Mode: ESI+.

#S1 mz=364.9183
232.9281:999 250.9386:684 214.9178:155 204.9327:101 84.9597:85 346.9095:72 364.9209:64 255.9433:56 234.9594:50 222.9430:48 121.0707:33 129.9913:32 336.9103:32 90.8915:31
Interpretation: Reads as inorganic or metal-containing ion. Confidence 0.80. Elutes at 0.2 min.

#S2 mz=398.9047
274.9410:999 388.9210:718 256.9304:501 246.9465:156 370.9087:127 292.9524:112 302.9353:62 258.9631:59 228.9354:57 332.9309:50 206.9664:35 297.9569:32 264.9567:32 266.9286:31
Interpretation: Reads as inorganic or metal-containing ion. Confidence 0.80. Elutes at 0.2 min.

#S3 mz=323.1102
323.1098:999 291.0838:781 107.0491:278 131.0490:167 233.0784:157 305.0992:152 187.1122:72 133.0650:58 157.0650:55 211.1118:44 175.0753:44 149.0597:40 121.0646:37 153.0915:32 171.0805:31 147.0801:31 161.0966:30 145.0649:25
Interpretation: Mass differences fit H2O to 305.0992, CH4O to 291.0838. Tentative formulas, best first: C14H20NaO7+, score 0.79. The first would be C14H20O7 as [M+Na]+. Under C14H20NaO7+: assigned ions: 305.0992 C14H18NaO6+, 291.0838 C13H16NaO6+, 233.0784 C11H14NaO4+, 187.1122 C13H15O+, 175.0753 C11H11O2+, 157.0650 C11H9O+, 153.0915 C9H13O2+, 149.0597 C9H9O2+, 133.0650 C9H9O+, 131.0490 C9H7O+, 121.0646 C8H9O+, 107.0491 C7H7O+. Elutes at 3.0 min.

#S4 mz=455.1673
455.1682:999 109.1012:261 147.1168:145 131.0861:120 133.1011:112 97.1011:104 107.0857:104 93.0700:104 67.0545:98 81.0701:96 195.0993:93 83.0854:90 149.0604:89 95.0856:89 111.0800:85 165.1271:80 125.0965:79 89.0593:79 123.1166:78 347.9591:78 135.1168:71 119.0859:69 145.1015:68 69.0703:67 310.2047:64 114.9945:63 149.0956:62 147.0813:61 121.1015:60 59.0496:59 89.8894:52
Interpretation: Ion formula probably C23H28NaO8+. Confidence 0.68. Elutes at 4.3 min.
Fragment ions: m/z 59.0496 C3H7O+; m/z 67.0545 C5H7+; m/z 69.0703 C5H9+; m/z 81.0701 C6H9+; m/z 83.0854 C6H11+; m/z 89.0593 C4H9O2+; m/z 93.0700 C7H9+; m/z 95.0856 C7H11+; m/z 97.1011 C7H13+; m/z 107.0857 C8H11+; m/z 109.1012 C8H13+; m/z 111.0800 C7H11O+; m/z 119.0859 C9H11+; m/z 121.1015 C9H13+; m/z 123.1166 C9H15+; m/z 125.0965 C8H13O+; m/z 131.0861 C10H11+; m/z 133.1011 C10H13+; m/z 135.1168 C10H15+; m/z 145.1015 C11H13+; m/z 147.0813 C10H11O+; m/z 147.1168 C11H15+; m/z 149.0604 C9H9O2+; m/z 149.0956 C10H13O+; m/z 165.1271 C11H17O+; m/z 195.0993 C9H16NaO3+; m/z 455.1682 C23H28NaO8+ (precursor)

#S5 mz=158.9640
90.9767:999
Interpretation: Reads as inorganic or metal-containing ion. Confidence 0.65. Elutes at 9.4 min.

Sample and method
Organism or sample type: Homo sapiens
Mass spectrometer: Q Exactive
Preparation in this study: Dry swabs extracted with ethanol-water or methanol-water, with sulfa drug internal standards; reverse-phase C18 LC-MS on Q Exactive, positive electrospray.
Extract: ethanol-water (1:1)
Material: nasal cavity swab
Time: day 24
Treatment: bacteriophage therapy with antibiotics
Clinical group: Staphylococcus aureus device infection
Method: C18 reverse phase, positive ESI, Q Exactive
Data set: Bacteriophage
